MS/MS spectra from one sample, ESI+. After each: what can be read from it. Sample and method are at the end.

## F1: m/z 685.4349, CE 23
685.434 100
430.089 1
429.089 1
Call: Best ion formula, uncertain: C42H63NaO4P+. Another ion of the same compound would help confirm this. RT 8.2 min.

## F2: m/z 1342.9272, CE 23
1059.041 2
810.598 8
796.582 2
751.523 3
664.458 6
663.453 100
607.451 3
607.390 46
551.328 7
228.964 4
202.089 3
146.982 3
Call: Best ion formula, uncertain: C84H130NO8P2+. Another ion of the same compound would help confirm this. Much of the strong signal is not assigned to this ion. RT 8.2 min.

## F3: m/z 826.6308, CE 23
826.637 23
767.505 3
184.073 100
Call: Best ion formula, uncertain: C47H89NO8P+. RT 8.2 min.
Peaks:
184.073: C5H15NO4P+
826.637: C47H89NO8P+ (precursor)

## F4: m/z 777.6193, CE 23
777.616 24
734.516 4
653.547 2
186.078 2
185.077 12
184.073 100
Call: Likely the lipid PC 35:0 (C43H86NO8P, [M+H]+). The selected precursor is its M+1 isotope peak. RT 8.2 min.

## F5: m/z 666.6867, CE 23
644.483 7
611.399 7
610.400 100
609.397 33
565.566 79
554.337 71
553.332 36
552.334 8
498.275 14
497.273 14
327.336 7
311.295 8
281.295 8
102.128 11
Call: Not annotated. RT 8.2 min.

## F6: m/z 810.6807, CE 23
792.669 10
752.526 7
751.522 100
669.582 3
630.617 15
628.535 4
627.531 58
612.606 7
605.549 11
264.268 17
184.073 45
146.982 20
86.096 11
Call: No annotation. The spectrum may be mixed. RT 8.2 min.

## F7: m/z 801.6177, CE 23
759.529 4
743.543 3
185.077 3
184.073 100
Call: Best ion formula, uncertain: C45H87NO8P+. RT 8.2 min.

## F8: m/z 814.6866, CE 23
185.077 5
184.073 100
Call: Likely the lipid SM 42:2;O2 (C47H93N2O6P, [M+H]+). The selected precursor is its M+1 isotope peak. The spectrum may be mixed. RT 8.3 min.

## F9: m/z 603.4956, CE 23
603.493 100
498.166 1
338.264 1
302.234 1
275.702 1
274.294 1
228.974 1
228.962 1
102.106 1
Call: The ion is C36H68NaO5+. Another ion of the same compound would help confirm this. RT 8.3 min.

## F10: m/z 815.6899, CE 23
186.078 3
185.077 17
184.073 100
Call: Likely the lipid SM 42:2;O2 (C47H93N2O6P, [M+H]+). The selected precursor is its M+2 isotope peak. The spectrum may be mixed. RT 8.3 min.

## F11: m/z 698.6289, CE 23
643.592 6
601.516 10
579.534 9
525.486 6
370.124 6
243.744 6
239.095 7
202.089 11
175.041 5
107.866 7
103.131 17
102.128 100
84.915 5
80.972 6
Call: Best ion formula, uncertain: C42H84NO6+. RT 8.3 min.
Peaks:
102.128: C6H16N+
579.534: C37H71O4+

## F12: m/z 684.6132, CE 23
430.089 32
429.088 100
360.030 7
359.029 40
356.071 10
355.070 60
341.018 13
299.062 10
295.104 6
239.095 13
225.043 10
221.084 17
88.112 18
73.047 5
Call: Likely siloxane background ion. RT 8.3 min.

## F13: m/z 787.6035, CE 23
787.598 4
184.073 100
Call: The ion is C44H85NO8P+. The selected precursor is its M+1 isotope peak. The spectrum may be mixed. RT 8.3 min.

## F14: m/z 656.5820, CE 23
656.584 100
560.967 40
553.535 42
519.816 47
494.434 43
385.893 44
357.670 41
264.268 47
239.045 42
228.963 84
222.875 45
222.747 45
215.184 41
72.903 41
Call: Best ion formula, uncertain: C39H78NO6+. A better scan would help confirm this. Much of the strong signal is not assigned to this ion. RT 8.4 min.

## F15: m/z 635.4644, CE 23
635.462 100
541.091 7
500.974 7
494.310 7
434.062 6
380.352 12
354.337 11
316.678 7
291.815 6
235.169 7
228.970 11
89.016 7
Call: The ion is C36H68KO6+. Another ion of the same compound would help confirm this. RT 8.4 min.

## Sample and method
Organism: Homo sapiens
Mass spectrometer: Thermo Orbitrap Exploris 240
Preparation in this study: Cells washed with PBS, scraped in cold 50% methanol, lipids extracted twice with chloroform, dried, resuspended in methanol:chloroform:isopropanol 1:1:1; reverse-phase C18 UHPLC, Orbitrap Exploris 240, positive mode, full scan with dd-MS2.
Sample: material: cultured fibroblast cells; time: 24 hours post infection; treatment: mock infection; strain: HFF-hTERT fibroblasts; sample source: Primary human fibroblast cells (HFF)
Dataset: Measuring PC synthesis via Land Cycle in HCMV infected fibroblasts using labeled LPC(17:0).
